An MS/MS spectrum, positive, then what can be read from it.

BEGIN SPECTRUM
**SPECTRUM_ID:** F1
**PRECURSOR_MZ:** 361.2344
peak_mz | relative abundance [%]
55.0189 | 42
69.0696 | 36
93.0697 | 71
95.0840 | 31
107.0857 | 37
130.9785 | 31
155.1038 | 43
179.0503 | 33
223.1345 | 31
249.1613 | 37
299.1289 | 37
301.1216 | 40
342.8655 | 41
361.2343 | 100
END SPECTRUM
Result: Ion formula probably C20H34NaO4+.

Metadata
Organism: Homo sapiens
Acquired on: 6545 Q-TOF LC/MS
Study design: The study tests how chromatographic conditions affect compound identification in untargeted metabolomics of human samples. HILIC and reversed-phase LC were compared while varying injection volume, sample dilution, gradient length and iterative acquisition.
Study: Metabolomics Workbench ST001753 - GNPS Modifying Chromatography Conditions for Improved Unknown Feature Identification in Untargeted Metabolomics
Keywords: GNPS
Accession: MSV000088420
